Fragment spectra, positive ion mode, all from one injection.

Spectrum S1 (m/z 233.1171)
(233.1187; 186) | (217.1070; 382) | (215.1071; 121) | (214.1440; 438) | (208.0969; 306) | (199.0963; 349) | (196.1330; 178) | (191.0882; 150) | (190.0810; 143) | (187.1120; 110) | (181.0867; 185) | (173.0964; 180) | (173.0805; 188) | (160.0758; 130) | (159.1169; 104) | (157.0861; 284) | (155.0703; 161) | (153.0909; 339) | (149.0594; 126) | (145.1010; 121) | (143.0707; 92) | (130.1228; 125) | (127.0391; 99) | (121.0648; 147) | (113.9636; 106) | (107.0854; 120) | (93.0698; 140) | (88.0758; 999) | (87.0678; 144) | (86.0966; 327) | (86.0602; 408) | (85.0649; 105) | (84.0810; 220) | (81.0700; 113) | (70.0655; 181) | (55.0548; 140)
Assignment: Mass differences fit H2O to 215.1071, CH2O2 to 187.1120, C2H4O2 to 173.0964, C6H6 to 155.0703. Small ions: 159.1169 C12H15+, 145.1010 C11H13+, 143.0707 C7H11O3+, 130.1228 C7H16NO+, 127.0391 C6H7O3+, 107.0854 C8H11+, 93.0698 C7H9+, 88.0758 C4H10NO+, 86.0966 C5H12N+, 86.0602 C4H8NO+, 85.0649 C5H9O+, 84.0810 C5H10N+, 81.0700 C6H9+, 70.0655 C4H8N+, 55.0548 C4H7+. Possible markers: 86.0966 (leucine or isoleucine immonium), 84.0810 (lysine or pipecolate immonium), 70.0655 (proline immonium). tR 131 s.

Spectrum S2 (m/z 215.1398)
(197.1291; 34) | (173.1365; 47) | (172.1333; 396) (C9H18NO2+ (loss of HNCO)) | (170.1177; 25) | (155.1262; 112) | (154.1227; 999) (C9H16NO+ (loss of CH3NO2)) | (138.0996; 22) | (137.0961; 189) (C9H13O+ (loss of CH6N2O2)) | (136.1121; 27) | (119.0856; 44) (C9H11+ (loss of CH8N2O3)) | (111.1169; 21) | (109.1012; 187) (C8H13+) | (95.0856; 39) | (93.0699; 20) | (69.0702; 61) (C5H9+) | (67.0546; 56) (C5H7+) | (56.0500; 110) (C3H6N+)
Assignment: Likely Dethiobiotin, CC1NC(=O)NC1CCCCCC(=O)O (C10H18N2O3, [M+H]+). tR 135 s.
Structure candidates for C10H18N2O3 [M+H]+, most likely first: Dethiobiotin, CC1NC(=O)NC1CCCCCC(=O)O (78%); not listed (22%)

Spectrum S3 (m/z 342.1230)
(307.1199; 337) | (307.0836; 400) (C12H19O7S+ (loss of H2O + NH3)) | (305.1477; 210) | (287.1379; 582) | (245.1289; 316) | (242.1181; 398) | (229.1553; 348) | (225.1117; 601) | (209.1170; 247) | (207.1009; 202) | (200.1068; 243) | (198.0759; 857) (C9H12NO4+) | (181.0686; 162) | (180.0655; 999) (C9H10NO3+) | (163.0752; 160) (C10H11O2+) | (147.1125; 218) | (140.0679; 143) | (138.0546; 159) | (136.0756; 158) | (133.1011; 155) (C10H13+) | (133.0853; 162) (C6H13O3+) | (130.0862; 285) | (126.0913; 990) | (125.0962; 143) (C8H13O+) | (119.0855; 189) (C9H11+) | (116.0707; 223) | (105.0699; 166) (C8H9+) | (95.0853; 180) (C7H11+) | (93.0699; 197) (C7H9+) | (89.0598; 250) (C4H9O2+) | (86.0965; 413) | (84.0810; 331) | (83.0856; 385) (C6H11+) | (81.0698; 208) (C6H9+) | (70.0654; 410) | (55.0547; 203) (C4H7+)
Assignment: Ion formula probably C12H24NO8S+. This scan alone may not settle the call. tR 137 s.

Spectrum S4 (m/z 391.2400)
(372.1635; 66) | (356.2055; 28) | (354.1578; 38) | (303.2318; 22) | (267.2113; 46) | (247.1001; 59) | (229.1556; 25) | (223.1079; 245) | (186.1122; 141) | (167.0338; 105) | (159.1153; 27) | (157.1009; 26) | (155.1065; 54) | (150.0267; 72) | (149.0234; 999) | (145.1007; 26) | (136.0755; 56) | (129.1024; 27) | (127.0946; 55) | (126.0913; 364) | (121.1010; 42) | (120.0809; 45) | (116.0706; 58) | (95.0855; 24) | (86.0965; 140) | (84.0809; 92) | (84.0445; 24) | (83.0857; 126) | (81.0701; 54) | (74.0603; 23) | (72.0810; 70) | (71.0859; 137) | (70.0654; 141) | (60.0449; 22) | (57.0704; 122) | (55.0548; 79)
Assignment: Small ions: 116.0706 C5H10NO2+, 86.0965 C5H12N+, 84.0809 C5H10N+, 83.0857 C6H11+, 81.0701 C6H9+, 72.0810 C4H10N+, 71.0859 C5H11+, 70.0654 C4H8N+, 57.0704 C4H9+, 55.0548 C4H7+. tR 138 s.

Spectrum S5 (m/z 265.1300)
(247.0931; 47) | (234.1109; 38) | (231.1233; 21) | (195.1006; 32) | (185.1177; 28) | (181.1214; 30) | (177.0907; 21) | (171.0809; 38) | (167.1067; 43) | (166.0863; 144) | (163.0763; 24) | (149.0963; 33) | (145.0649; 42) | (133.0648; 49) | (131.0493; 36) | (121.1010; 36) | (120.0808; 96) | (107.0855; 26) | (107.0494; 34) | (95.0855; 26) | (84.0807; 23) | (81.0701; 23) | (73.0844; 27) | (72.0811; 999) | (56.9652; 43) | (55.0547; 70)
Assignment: Small ions: 120.0808 C8H10N+, 72.0811 C4H10N+, 55.0547 C4H7+. Formula candidates: C12H17N4O3+, score 0.19. tR 143 s.

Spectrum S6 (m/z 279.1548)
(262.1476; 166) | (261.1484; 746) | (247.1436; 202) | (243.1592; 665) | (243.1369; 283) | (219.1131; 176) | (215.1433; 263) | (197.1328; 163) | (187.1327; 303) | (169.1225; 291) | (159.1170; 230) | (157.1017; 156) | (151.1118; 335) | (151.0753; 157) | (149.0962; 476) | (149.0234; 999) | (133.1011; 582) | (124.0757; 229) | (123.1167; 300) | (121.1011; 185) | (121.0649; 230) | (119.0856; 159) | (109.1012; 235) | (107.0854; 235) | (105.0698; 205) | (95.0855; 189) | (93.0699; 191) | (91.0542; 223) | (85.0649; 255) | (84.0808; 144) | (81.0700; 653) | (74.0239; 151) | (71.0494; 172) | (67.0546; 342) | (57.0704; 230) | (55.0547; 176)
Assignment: Small ions: 157.1017 C12H13+, 151.1118 C10H15O+, 123.1167 C9H15+, 109.1012 C8H13+, 107.0854 C8H11+, 95.0855 C7H11+, 93.0699 C7H9+, 85.0649 C5H9O+, 84.0808 C5H10N+, 81.0700 C6H9+, 74.0239 C2H4NO2+, 71.0494 C4H7O+, 67.0546 C5H7+, 57.0704 C4H9+, 55.0547 C4H7+. tR 153 s.

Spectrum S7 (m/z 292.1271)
(292.1279; 198) (C14H18N3O4+ precursor) | (275.1218; 185) | (275.0876; 174) | (274.1182; 818) (C14H16N3O3+ (loss of H2O)) | (252.1210; 46) | (247.1289; 49) | (246.1237; 213) (C13H16N3O2+ (loss of CH2O2)) | (229.1204; 101) (C13H15N3O+•) | (228.1130; 427) (C13H14N3O+ (loss of CH2O2 + H2O)) | (187.1112; 51) (C13H15O+) | (178.0611; 394) (C8H8N3O2+) | (168.1023; 51) (C9H14NO2+) | (167.0900; 126) | (166.0863; 999) (C9H12NO2+) | (160.0507; 84) (C8H6N3O+) | (157.1008; 45) (C12H13+) | (151.0752; 59) (C9H11O2+) | (147.1169; 49) (C11H15+) | (145.1013; 61) (C11H13+) | (135.0806; 84) (C9H11O+) | (133.1015; 62) (C10H13+) | (131.0853; 50) (C10H11+) | (126.0914; 65) (C7H12NO+) | (123.0805; 64) (C8H11O+) | (121.1012; 63) | (119.0856; 54) (C9H11+) | (109.1012; 46) (C8H13+) | (109.0648; 65) (C7H9O+) | (107.0856; 61) (C8H11+) | (105.0702; 49) (C8H9+) | (95.0856; 80) (C7H11+) | (93.0701; 57) (C7H9+) | (84.0811; 67) (C5H10N+) | (83.0857; 66) (C6H11+) | (81.0700; 82) (C6H9+) | (55.0546; 63) (C4H7+)
Assignment: C14H18N3O4+; most likely C14H17N3O4 as [M+H]+. No structure assigned. tR 153 s.

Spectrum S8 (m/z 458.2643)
(458.2616; 108) (C25H36N3O5+ precursor) | (447.3470; 40) | (315.1683; 41) | (308.2039; 131) | (307.2007; 666) (C17H27N2O3+) | (305.1868; 175) (C17H25N2O3+) | (261.1956; 40) (C16H25N2O+) | (247.1804; 175) (C15H23N2O+) | (182.1176; 714) (C10H16NO2+) | (180.1016; 255) (C10H14NO2+) | (166.0863; 43) (C9H12NO2+) | (164.1072; 106) (C10H14NO+) | (163.0390; 39) | (154.0858; 198) (C8H12NO2+) | (153.0748; 36) | (152.0706; 999) (C8H10NO2+) | (140.0679; 155) | (136.1122; 207) (C9H14N+) | (136.0756; 41) (C8H10NO+) | (134.0600; 169) (C8H8NO+) | (133.0859; 43) | (130.0862; 40) | (126.0913; 133) (C7H12NO+) | (122.0964; 118) (C8H12N+) | (109.1014; 85) (C8H13+) | (107.0851; 46) (C8H11+) | (105.0703; 78) (C8H9+) | (95.0855; 83) (C7H11+) | (89.0597; 104) | (86.0965; 275) (C5H12N+) | (84.0810; 117) (C5H10N+) | (83.0858; 93) (C6H11+) | (81.0700; 112) (C6H9+) | (72.0811; 215) (C4H10N+) | (70.0655; 201) (C4H8N+) | (55.0548; 45) (C4H7+)
Assignment: Ion formula probably C25H36N3O5+. tR 156 s.

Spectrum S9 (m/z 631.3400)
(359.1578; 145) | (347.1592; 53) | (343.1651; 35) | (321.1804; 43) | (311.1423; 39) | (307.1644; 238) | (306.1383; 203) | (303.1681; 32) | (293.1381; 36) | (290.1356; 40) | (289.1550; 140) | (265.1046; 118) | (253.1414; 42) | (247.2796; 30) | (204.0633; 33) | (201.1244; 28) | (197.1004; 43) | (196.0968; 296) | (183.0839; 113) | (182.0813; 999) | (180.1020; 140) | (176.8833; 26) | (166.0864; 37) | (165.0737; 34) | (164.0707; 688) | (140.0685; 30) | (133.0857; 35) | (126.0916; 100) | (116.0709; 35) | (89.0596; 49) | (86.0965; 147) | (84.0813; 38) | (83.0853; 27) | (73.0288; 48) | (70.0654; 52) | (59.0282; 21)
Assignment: Small ions: 126.0916 C7H12NO+, 86.0965 C5H12N+, 70.0654 C4H8N+. tR 161 s.

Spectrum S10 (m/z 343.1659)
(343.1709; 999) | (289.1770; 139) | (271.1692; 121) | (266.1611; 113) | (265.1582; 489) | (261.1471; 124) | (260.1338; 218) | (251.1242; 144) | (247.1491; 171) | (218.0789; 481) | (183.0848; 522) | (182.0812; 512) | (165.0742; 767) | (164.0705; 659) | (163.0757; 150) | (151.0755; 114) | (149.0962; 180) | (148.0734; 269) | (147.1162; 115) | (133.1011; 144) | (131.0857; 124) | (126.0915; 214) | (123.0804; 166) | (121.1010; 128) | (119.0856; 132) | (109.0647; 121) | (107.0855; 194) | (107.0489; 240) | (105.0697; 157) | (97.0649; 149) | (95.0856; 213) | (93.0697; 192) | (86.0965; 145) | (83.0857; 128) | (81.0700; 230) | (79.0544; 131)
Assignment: Small ions: 149.0962 C10H13O+, 147.1162 C11H15+, 133.1011 C10H13+, 131.0857 C10H11+, 126.0915 C7H12NO+, 119.0856 C9H11+, 107.0855 C8H11+, 105.0697 C8H9+, 97.0649 C6H9O+, 95.0856 C7H11+, 93.0697 C7H9+, 86.0965 C5H12N+, 83.0857 C6H11+, 81.0700 C6H9+, 79.0544 C6H7+. Possible markers: 86.0965 (leucine or isoleucine immonium). tR 162 s.

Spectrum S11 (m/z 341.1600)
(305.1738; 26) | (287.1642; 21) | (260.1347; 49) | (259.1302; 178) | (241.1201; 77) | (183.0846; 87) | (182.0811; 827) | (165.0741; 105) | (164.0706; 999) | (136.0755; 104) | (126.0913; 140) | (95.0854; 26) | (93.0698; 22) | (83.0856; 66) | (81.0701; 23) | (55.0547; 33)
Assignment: Small ions: 83.0856 C6H11+. Formula candidates: C18H21N4O3+, score 0.28. tR 164 s.

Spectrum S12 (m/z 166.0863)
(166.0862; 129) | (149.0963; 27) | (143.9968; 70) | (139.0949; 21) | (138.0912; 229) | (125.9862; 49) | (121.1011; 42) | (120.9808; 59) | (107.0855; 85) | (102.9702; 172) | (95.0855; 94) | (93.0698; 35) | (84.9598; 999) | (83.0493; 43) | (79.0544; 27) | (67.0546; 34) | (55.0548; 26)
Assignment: The ion is C9H12NO2+. Much of the strong signal is not assigned to this ion. tR 168 s.

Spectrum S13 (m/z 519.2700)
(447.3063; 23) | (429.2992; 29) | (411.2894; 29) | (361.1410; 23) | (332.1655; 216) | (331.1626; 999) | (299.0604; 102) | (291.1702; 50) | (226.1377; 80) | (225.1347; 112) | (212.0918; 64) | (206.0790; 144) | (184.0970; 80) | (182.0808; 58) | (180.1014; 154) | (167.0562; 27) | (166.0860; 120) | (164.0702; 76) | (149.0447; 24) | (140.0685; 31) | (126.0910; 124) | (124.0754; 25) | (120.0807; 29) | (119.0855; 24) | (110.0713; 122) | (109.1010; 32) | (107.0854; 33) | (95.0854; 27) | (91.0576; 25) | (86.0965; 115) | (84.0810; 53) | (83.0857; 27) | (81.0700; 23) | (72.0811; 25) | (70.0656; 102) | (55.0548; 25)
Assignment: Small ions: 86.0965 C5H12N+, 84.0810 C5H10N+, 70.0656 C4H8N+. tR 168 s.

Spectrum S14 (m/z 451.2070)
(433.1964; 78) (C22H29N2O7+ (loss of H2O)) | (415.3285; 72) | (397.3147; 107) | (379.3045; 81) | (309.1160; 218) | (308.1122; 999) (C15H18NO6+) | (296.1121; 298) (C14H18NO6+) | (294.0956; 89) (C14H16NO6+) | (290.1015; 216) (C15H16NO5+) | (278.1014; 67) (C14H16NO5+) | (266.1022; 114) (C13H16NO5+) | (262.1075; 166) (C14H16NO4+) | (244.0962; 99) (C14H14NO3+) | (236.0920; 176) (C12H14NO4+) | (218.0813; 97) (C12H12NO3+) | (216.1019; 170) (C13H14NO2+) | (180.1017; 119) (C10H14NO2+) | (166.0859; 87) (C9H12NO2+) | (161.1332; 79) (C12H17+) | (159.1169; 101) (C12H15+) | (147.1169; 102) (C11H15+) | (145.1010; 95) (C11H13+) | (140.0681; 483) | (135.1168; 72) (C10H15+) | (133.1012; 86) (C10H13+) | (126.0912; 82) (C7H12NO+) | (125.0960; 69) (C8H13O+) | (121.1011; 126) | (119.0857; 78) (C9H11+) | (109.1012; 203) (C8H13+) | (107.0855; 121) (C8H11+) | (99.0805; 119) (C6H11O+) | (95.0855; 169) (C7H11+) | (93.0699; 97) (C7H9+) | (83.0857; 86) (C6H11+) | (81.0701; 194) (C6H9+)
Assignment: Ion formula probably C22H31N2O8+. This scan alone may not settle the call. tR 187 s.

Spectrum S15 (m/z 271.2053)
(271.2056; 999) (C19H27O+ precursor) | (253.1976; 606) | (235.1690; 237) | (235.1325; 263) | (225.1656; 187) | (217.1224; 263) | (207.1380; 209) | (193.1220; 413) | (189.1275; 300) (C13H17O+ (loss of C6H10)) | (181.0859; 241) | (175.1114; 217) (C12H15O+ (loss of C7H12)) | (173.1327; 197) (C13H17+ (loss of C6H10O)) | (171.1165; 345) (C13H15+) | (161.1328; 170) (C12H17+) | (161.0961; 166) (C11H13O+) | (159.1169; 303) (C12H15+) | (157.1012; 252) (C12H13+) | (147.1167; 369) (C11H15+) | (145.1013; 379) (C11H13+) | (135.1166; 251) (C10H15+) | (133.1012; 327) (C10H13+) | (131.0855; 230) (C10H11+) | (123.0802; 235) (C8H11O+) | (121.1011; 290) | (121.0648; 155) (C8H9O+) | (119.0856; 325) (C9H11+) | (109.1012; 328) (C8H13+) | (107.0855; 343) (C8H11+) | (105.0698; 224) (C8H9+) | (99.0805; 148) (C6H11O+) | (95.0856; 413) (C7H11+) | (93.0699; 240) (C7H9+) | (85.0649; 235) (C5H9O+) | (81.0700; 420) (C6H9+) | (69.0702; 200) (C5H9+) | (67.0546; 190) (C5H7+)
Assignment: The ion is C19H27O+. tR 190 s.

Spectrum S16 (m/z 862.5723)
(692.3149; 24) | (455.1776; 34) | (447.3527; 26) | (441.3030; 29) | (440.3008; 229) (C24H42NO6+) | (439.1764; 28) | (429.3009; 31) | (423.2729; 38) | (406.2693; 205) | (405.2635; 999) (C24H37O5+) | (405.2092; 34) | (395.2431; 31) | (388.2571; 183) | (387.2530; 782) (C24H35O4+) | (370.2453; 104) | (369.2427; 446) (C24H33O3+) | (367.2079; 28) | (352.2348; 163) | (351.2323; 945) (C24H31O2+) | (334.2248; 34) | (333.2210; 401) (C24H29O+) | (315.2104; 120) (C24H27+) | (285.1842; 114) (C19H25O2+) | (245.1535; 76) (C16H21O2+) | (227.1435; 105) (C16H19O+) | (223.1480; 25) | (209.1324; 162) (C16H17+) | (180.1027; 40) (C10H14NO2+) | (159.1171; 26) | (145.1008; 24) | (121.1006; 26) | (119.0857; 73) (C9H11+) | (107.0856; 39) | (95.0857; 29) | (93.0699; 34) | (81.0699; 55) (C6H9+)
Assignment: C48H80NO12+; most likely C24H38O6 as [2M+NH4]+. No structure assigned. Another ion of the same compound would help confirm this. tR 208 s.

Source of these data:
Organism or sample type: Rattus norvegicus
MS platform: Q Exactive
Preparation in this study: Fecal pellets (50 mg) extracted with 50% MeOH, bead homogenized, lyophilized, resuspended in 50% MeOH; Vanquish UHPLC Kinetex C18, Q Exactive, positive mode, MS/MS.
Material: feces
Study: ONR RatStudy
